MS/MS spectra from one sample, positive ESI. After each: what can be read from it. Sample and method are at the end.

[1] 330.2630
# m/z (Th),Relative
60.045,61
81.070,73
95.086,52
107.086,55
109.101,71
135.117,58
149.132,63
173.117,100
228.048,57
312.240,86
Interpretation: Best ion formula, uncertain: C18H36NO4+. Confidence 0.81. Retention time: 711 s.
Assigned peaks: m/z 60.045 C2H6NO+; m/z 81.070 C6H9+; m/z 95.086 C7H11+; m/z 107.086 C8H11+; m/z 109.101 C8H13+; m/z 135.117 C10H15+; m/z 149.132 C11H17+; m/z 173.117 C9H17O3+

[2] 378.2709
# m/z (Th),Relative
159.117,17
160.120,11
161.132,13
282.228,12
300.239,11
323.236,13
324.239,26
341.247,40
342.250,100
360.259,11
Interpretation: Neutral losses: 2 H2O to 342.250, 3 H2O to 324.239. By mass alone: 161.132 C12H17+, 159.117 C12H15+. No confident formula. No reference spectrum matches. Retention time: 709 s.

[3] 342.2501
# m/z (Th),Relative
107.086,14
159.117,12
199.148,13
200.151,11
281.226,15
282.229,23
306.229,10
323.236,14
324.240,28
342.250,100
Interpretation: C23H33O2+; most likely C23H36O4 as [M+H-2H2O]+. No structure assigned. Likely class: Steroids and steroid derivatives. The selected precursor is its M+1 isotope peak. Confidence 0.79. Retention time: 701 s.

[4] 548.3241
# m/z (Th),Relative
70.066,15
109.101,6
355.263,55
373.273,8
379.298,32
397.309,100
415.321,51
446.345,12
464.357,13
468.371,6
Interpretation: C27H50NO8S+; most likely C27H46O8S as [M+NH4]+. No structure assigned. Retention time: 714 s.

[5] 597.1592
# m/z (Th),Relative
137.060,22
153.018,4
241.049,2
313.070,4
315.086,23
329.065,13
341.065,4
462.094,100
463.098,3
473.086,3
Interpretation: Best ion formula, uncertain: C30H29O13+. Confidence 0.64. Retention time: 703 s.
Assigned peaks: m/z 137.060 C8H9O2+; m/z 313.070 C17H13O6+; m/z 315.086 C17H15O6+; m/z 329.065 C17H13O7+; m/z 341.065 C18H13O7+; m/z 462.094 C25H18O9+•

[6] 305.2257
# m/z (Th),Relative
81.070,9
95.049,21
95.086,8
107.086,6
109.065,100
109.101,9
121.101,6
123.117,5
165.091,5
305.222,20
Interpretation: Best ion formula, uncertain: C23H29+. This ion alone may not settle the call. Some main peaks are unassigned, so the spectrum may be mixed. Retention time: 709 s.

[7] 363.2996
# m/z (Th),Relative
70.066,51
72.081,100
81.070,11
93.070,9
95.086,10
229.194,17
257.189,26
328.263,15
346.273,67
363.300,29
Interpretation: Best ion formula, uncertain: C22H39N2O2+. Confidence 0.76. Retention time: 712 s.
Assigned peaks: m/z 70.066 C4H8N+; m/z 72.081 C4H10N+; m/z 81.070 C6H9+; m/z 93.070 C7H9+; m/z 95.086 C7H11+; m/z 229.194 C17H25+; m/z 328.263 C22H34NO+; m/z 346.273 C22H36NO2+; m/z 363.300 C22H39N2O2+ precursor

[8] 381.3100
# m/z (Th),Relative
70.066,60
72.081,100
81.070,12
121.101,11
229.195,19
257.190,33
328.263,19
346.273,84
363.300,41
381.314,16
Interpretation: C22H41N2O3+; most likely C22H40N2O3 as [M+H]+. No structure assigned. Confidence 0.87. Retention time: 712 s.
Structure candidates for C22H40N2O3 [M+H]+, most likely first: CCCCCC(O)C=CC1CCC(=O)C1CCCCC(=O)NCCCCN (in silico): 0.10; other: 0.90
Assigned peaks: m/z 70.066 C4H8N+; m/z 72.081 C4H10N+; m/z 81.070 C6H9+; m/z 121.101 C9H13+; m/z 328.263 C22H34NO+; m/z 346.273 C22H36NO2+; m/z 363.300 C22H39N2O2+; m/z 381.314 C22H41N2O3+ precursor

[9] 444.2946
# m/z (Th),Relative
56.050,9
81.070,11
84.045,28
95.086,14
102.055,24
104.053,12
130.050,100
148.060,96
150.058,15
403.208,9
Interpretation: [M+H]+ of C23H41NO7; a weak lead is 2-(17-carboxyheptadecanoylamino)pentanedioic acid, O=C(O)CCCCCCCCCCCCCCCCC(=O)NC(CCC(=O)O)C(=O)O or something close to it. Confidence 0.52. Retention time: 717 s.
Structure candidates for C23H41NO7 [M+H]+, most likely first: 2-(17-carboxyheptadecanoylamino)pentanedioic acid, O=C(O)CCCCCCCCCCCCCCCCC(=O)NC(CCC(=O)O)C(=O)O: 0.17; O=C(O)CCC(NC(=O)CCCCCCCC1OC1CCCCCCCCO)C(=O)O (in silico): 0.05; CCCCCCC(O)CC1OC1CCCCCCCC(=O)NC(CCC(=O)O)C(=O)O (in silico): 0.04; other: 0.74
Assigned peaks: m/z 56.050 C3H6N+; m/z 81.070 C6H9+; m/z 84.045 C4H6NO+; m/z 95.086 C7H11+; m/z 102.055 C4H8NO2+; m/z 130.050 C5H8NO3+; m/z 148.060 C5H10NO4+

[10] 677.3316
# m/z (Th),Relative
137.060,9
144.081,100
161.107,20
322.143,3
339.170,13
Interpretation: Best ion formula, uncertain: C40H45N4O6+. Confidence 0.72. Retention time: 706 s.
Assigned peaks: m/z 137.060 C8H9O2+; m/z 144.081 C10H10N+; m/z 161.107 C10H13N2+; m/z 339.170 C20H23N2O3+

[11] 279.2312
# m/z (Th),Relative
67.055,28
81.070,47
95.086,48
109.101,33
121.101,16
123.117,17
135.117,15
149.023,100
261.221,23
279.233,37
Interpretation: Ion formula C18H31O2+; adduct and structure open. Likely class: Fatty Acyls. Confidence 1.00. Retention time: 700 s.
Assigned peaks: m/z 67.055 C5H7+; m/z 81.070 C6H9+; m/z 95.086 C7H11+; m/z 109.101 C8H13+; m/z 121.101 C9H13+; m/z 123.117 C9H15+; m/z 135.117 C10H15+; m/z 261.221 C18H29O+; m/z 279.233 C18H31O2+ precursor

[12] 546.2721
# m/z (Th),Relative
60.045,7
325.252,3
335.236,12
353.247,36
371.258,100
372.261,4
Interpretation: [M+NH4]+ of C26H40O9S; a weak lead is CC(=O)OC1CC2C(C(OS(=O)(=O)O)CC3CC(=O)CCC32C)C2CCC(C(C)CCC(=O)O)C12C or something close to it. Confidence 0.50. Retention time: 700 s.
Structure candidates for C26H40O9S [M+NH4]+, most likely first: CC(=O)OC1CC2C(C(OS(=O)(=O)O)CC3CC(=O)CCC32C)C2CCC(C(C)CCC(=O)O)C12C: 0.21; CC(=O)OC1CC2CC(=O)CCC2(C)C2CC(OS(=O)(=O)O)C3(C)C(C(C)CCC(=O)O)CCC3C12: 0.18; other: 0.61
Assigned peaks: m/z 335.236 C24H31O+; m/z 353.247 C24H33O2+; m/z 371.258 C24H35O3+

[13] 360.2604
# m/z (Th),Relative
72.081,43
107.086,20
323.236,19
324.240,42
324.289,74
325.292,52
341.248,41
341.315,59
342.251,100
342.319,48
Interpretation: Neutral losses: H2O to 342.251, 2 H2O to 324.240. By mass alone: 107.086 C8H11+. No confident formula. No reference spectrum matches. Retention time: 703 s.

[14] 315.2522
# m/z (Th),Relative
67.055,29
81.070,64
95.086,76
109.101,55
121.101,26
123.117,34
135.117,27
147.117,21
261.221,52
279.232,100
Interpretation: C18H35O4+; most likely C18H34O4 as [M+H]+. No structure assigned. Confidence 0.81. Retention time: 700 s.
Structure candidates for C18H34O4 [M+H]+, most likely first: 18-hydroxy-(9,10)-epoxy-octadecanoate, O=C(O)CCCCCCCC1OC1CCCCCCCCO: 0.10; other: 0.90
Assigned peaks: m/z 67.055 C5H7+; m/z 81.070 C6H9+; m/z 95.086 C7H11+; m/z 109.101 C8H13+; m/z 121.101 C9H13+; m/z 123.117 C9H15+; m/z 135.117 C10H15+; m/z 147.117 C11H15+; m/z 261.221 C18H29O+; m/z 279.232 C18H31O2+

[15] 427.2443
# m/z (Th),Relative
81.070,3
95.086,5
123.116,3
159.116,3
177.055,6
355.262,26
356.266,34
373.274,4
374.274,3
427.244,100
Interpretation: C24H36NaO5+; most likely C24H36O5 as [M+Na]+. No structure assigned. This ion alone may not settle the call. Confidence 0.79. Retention time: 714 s.
Assigned peaks: m/z 81.070 C6H9+; m/z 95.086 C7H11+; m/z 123.116 C9H15+; m/z 177.055 C10H9O3+; m/z 427.244 C24H36NaO5+ precursor

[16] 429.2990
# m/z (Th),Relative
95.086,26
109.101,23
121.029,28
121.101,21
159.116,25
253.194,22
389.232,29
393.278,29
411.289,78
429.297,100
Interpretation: Neutral losses: H2O to 411.289. By mass alone: 159.116 C12H15+, 121.101 C9H13+, 109.101 C8H13+, 95.086 C7H11+. No confident formula. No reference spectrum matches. Retention time: 716 s.

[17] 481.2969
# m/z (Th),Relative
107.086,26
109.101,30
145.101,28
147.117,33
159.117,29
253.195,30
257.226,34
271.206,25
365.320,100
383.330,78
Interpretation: C27H45O5S+; most likely C27H48O7S as [M+H-2H2O]+. No structure assigned. Confidence 0.88. Retention time: 709 s.
Structure candidates for C27H48O7S [M+H-2H2O]+, most likely first: CC(CCCC(C)C1CCC2C3C(O)CC4CC(O)CCC4(C)C3CC(O)C12C)COS(=O)(=O)O (in silico): 0.10; other: 0.90
Assigned peaks: m/z 107.086 C8H11+; m/z 109.101 C8H13+; m/z 145.101 C11H13+; m/z 147.117 C11H15+; m/z 159.117 C12H15+; m/z 253.195 C19H25+; m/z 257.226 C19H29+; m/z 271.206 C19H27O+; m/z 383.330 C27H43O+

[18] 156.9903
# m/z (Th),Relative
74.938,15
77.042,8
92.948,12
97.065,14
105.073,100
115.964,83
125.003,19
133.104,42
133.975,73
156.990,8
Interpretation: No confident formula. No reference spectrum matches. Retention time: 703 s.

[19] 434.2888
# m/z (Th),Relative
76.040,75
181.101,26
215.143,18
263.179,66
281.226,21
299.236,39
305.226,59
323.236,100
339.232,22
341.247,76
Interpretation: Best ion formula, uncertain: C25H40NO5+. Confidence 0.90. Retention time: 700 s.
Assigned peaks: m/z 76.040 C2H6NO2+; m/z 181.101 C14H13+; m/z 215.143 C15H19O+; m/z 281.226 C21H29+; m/z 299.236 C21H31O+; m/z 305.226 C23H29+; m/z 323.236 C23H31O+; m/z 339.232 C23H31O2+; m/z 341.247 C23H33O2+

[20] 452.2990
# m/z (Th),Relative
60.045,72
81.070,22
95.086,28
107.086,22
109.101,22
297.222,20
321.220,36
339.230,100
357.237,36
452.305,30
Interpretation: By mass alone: 109.101 C8H13+, 107.086 C8H11+, 95.086 C7H11+. No confident formula. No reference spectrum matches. Retention time: 714 s.

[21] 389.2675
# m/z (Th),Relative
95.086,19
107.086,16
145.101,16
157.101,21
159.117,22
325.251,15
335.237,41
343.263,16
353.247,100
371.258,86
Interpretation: [M+H-2H2O]+ of C24H40O6; probably CC(CCC(=O)O)C1CCC2C3C(O)C(O)C4CC(O)CCC4(C)C3CC(O)C12C or a near isomer. Confidence 0.81. Retention time: 700 s.
Structure candidates, most likely first: 3beta,7alpha,12alpha-Trihydroxychol-5-en-24-oic Acid, CC(CCC(=O)O)C1CCC2C3C(O)C=C4CC(O)CCC4(C)C3CC(O)C12C as [M+H-H2O]+: 0.11; CC(CCC(=O)O)C1CCC2C3C(O)C(O)C4CC(O)CCC4(C)C3CC(O)C12C as [M+H-2H2O]+: 0.05; CC(CCC(=O)O)C1CCC2C3C(=O)C(O)C4CC(O)CCC4(C)C3CCC12C as [M+H-H2O]+: 0.04; other: 0.80
Assigned peaks: m/z 95.086 C7H11+; m/z 107.086 C8H11+; m/z 145.101 C11H13+; m/z 157.101 C12H13+; m/z 159.117 C12H15+; m/z 335.237 C24H31O+; m/z 343.263 C23H35O2+; m/z 353.247 C24H33O2+; m/z 371.258 C24H35O3+

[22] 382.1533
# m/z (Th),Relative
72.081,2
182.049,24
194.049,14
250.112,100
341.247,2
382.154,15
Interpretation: Likely CSc1nc(NCC=C(C)C)c2ncn(C3OC(CO)C(O)C3O)c2n1 (C16H23N5O4S, [M+H]+). Confidence 0.74. Retention time: 703 s.
Structure candidates for C16H23N5O4S [M+H]+, most likely first: CSc1nc(NCC=C(C)C)c2ncn(C3OC(CO)C(O)C3O)c2n1: 0.74; other: 0.26
Assigned peaks: m/z 182.049 C6H8N5S+; m/z 194.049 C7H8N5S+; m/z 250.112 C11H16N5S+ (piece *n1cnc2c(NCC=C(C)C)nc(SC)nc21); m/z 382.154 C16H24N5O4S+ precursor

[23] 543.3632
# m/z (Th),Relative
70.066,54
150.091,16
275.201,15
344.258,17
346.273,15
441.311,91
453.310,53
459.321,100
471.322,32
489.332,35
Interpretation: Best ion formula, uncertain: C28H51N2O8+. Confidence 0.74. Retention time: 701 s.
Assigned peaks: m/z 70.066 C4H8N+; m/z 150.091 C9H12NO+; m/z 275.201 C18H27O2+; m/z 346.273 C22H36NO2+; m/z 441.311 C27H41N2O3+; m/z 453.310 C28H41N2O3+; m/z 459.321 C27H43N2O4+; m/z 471.322 C28H43N2O4+; m/z 489.332 C28H45N2O5+

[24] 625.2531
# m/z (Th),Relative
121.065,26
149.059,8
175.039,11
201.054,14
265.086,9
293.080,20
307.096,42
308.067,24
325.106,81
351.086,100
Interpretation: [M+H]+ of C36H36N2O8; probably Grossamide or its isomer, COc1cc(C2Oc3c(OC)cc(C=CC(=O)NCCc4ccc(O)cc4)cc3C2C(=O)NCCc2ccc(O)cc2)ccc1O or a near isomer. Confidence 0.86. Retention time: 717 s.
Structure candidates for C36H36N2O8 [M+H]+, most likely first: Grossamide or its isomer, COc1cc(C2Oc3c(OC)cc(C=CC(=O)NCCc4ccc(O)cc4)cc3C2C(=O)NCCc2ccc(O)cc2)ccc1O: 0.37; COc1cc(C=C(C(=O)NCCc2ccc(O)cc2)C(=Cc2ccc(O)c(OC)c2)C(=O)NCCc2ccc(O)cc2)ccc1O: 0.05; COc1cc(O)cc(C2Oc3c(OC)cc(C=CC(=O)NCCc4ccc(O)cc4)cc3C2C(=O)NCCc2ccc(O)cc2)c1: 0.03; other: 0.55
Assigned peaks: m/z 121.065 C8H9O+; m/z 149.059 C9H9O2+; m/z 175.039 C10H7O3+; m/z 201.054 C12H9O3+; m/z 265.086 C17H13O3+; m/z 293.080 C18H13O4+; m/z 307.096 C19H15O4+; m/z 308.067 C18H12O5+•; m/z 325.106 C19H17O5+; m/z 351.086 C20H15O6+

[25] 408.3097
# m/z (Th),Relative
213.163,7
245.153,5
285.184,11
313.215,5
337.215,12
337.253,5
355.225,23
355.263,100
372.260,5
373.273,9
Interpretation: [M+NH4]+ of C24H38O4; a weak lead is 7alpha-hydroxy-3-oxo-5beta-cholan-24-oate, CC(CCC(=O)O)C1CCC2C3C(O)CC4CC(=O)CCC4(C)C3CCC12C or something close to it. Confidence 0.66. Retention time: 713 s.
Structure candidates for C24H38O4 [M+NH4]+, most likely first: Apocholic acid, CC(CCC(=O)O)C1CCC2=C3CCC4CC(O)CCC4(C)C3CC(O)C21C: 0.30; 7alpha-hydroxy-3-oxo-5beta-cholan-24-oate, CC(CCC(=O)O)C1CCC2C3C(O)CC4CC(=O)CCC4(C)C3CCC12C: 0.12; other: 0.58
Assigned peaks: m/z 213.163 C16H21+; m/z 313.215 C21H29O2+; m/z 337.253 C24H33O+; m/z 355.263 C24H35O2+; m/z 373.273 C24H37O3+

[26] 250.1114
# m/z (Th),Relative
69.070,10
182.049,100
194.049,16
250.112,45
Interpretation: Likely N-(3-methylbut-2-enyl)-2-methylsulfanyl-7H-purin-6-amine, CSc1nc(NCC=C(C)C)c2[nH]cnc2n1 (C11H15N5S, [M+H]+). Confidence 0.74. Retention time: 699 s.
Structure candidates for C11H15N5S [M+H]+, most likely first: N-(3-methylbut-2-enyl)-2-methylsulfanyl-7H-purin-6-amine, CSc1nc(NCC=C(C)C)c2[nH]cnc2n1: 0.74; other: 0.26
Assigned peaks: m/z 69.070 C5H9+ (piece *CC=C(C)C); m/z 182.049 C6H8N5S+ (piece *Nc1nc(SC)nc2nc[nH]c12); m/z 194.049 C7H8N5S+ (piece *CNc1nc(SC)nc2nc[nH]c12); m/z 250.112 C11H16N5S+ precursor

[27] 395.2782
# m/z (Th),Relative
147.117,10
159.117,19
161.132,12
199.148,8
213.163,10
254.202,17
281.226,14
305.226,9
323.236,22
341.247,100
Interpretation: [M+H]+ of C23H38O5; probably Norcholic acid, CC(CC(=O)O)C1CCC2C3C(O)CC4CC(O)CCC4(C)C3CC(O)C12C or a near isomer. Confidence 0.78. Retention time: 704 s.
Structure candidates for C23H38O5 [M+H]+, most likely first: Norcholic acid, CC(CC(=O)O)C1CCC2C3C(O)CC4CC(O)CCC4(C)C3CC(O)C12C: 0.26; Noravicholic acid, CC(CC(=O)O)C1C(O)CC2C3C(O)CC4CC(O)CCC4(C)C3CCC21C: 0.20; Norhyocholic acid, CC(CC(=O)O)C1CCC2C3C(O)C(O)C4CC(O)CCC4(C)C3CCC12C: 0.07; other: 0.47
Assigned peaks: m/z 147.117 C11H15+; m/z 159.117 C12H15+; m/z 161.132 C12H17+; m/z 199.148 C15H19+; m/z 213.163 C16H21+; m/z 281.226 C21H29+; m/z 305.226 C23H29+; m/z 323.236 C23H31O+; m/z 341.247 C23H33O2+

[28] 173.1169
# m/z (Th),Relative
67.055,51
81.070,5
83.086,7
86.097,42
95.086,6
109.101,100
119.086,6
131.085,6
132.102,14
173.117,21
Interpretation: Neutral losses: CH2O2 + H2O to 109.101. By mass alone: 132.102 C6H14NO2+, 109.101 C8H13+, 95.086 C7H11+, 83.086 C6H11+, 81.070 C6H9+. No confident formula. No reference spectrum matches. Retention time: 710 s.

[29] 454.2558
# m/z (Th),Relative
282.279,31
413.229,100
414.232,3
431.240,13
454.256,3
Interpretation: [M]+ of C20H41NO8P; best candidate, uncertain: CCCCCC(=O)OCC(COP(=O)(O)OCC[N+](C)(C)C)OC(=O)CCCCC. Confidence 0.55. Retention time: 708 s.
Assigned peaks: m/z 282.279 C18H36NO+; m/z 413.229 C18H38O8P+; m/z 454.256 C20H41NO8P+ precursor

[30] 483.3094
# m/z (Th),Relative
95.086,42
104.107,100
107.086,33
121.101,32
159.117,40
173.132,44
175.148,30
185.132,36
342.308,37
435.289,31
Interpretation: Best ion formula, uncertain: C30H43O5+. This spectrum alone may not be enough to confirm it. Confidence 0.77. Retention time: 702 s.
Assigned peaks: m/z 95.086 C7H11+; m/z 107.086 C8H11+; m/z 121.101 C9H13+; m/z 159.117 C12H15+; m/z 173.132 C13H17+; m/z 175.148 C13H19+; m/z 185.132 C14H17+; m/z 435.289 C29H39O3+

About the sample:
Organism or sample type: Mus musculus
Treatment: high-fat diet
Data set: The effect of Hyperoside in High-fat Fed mus on Metabolism
Tags: hyperin, intestinal flora, transcriptomics, metabolomics
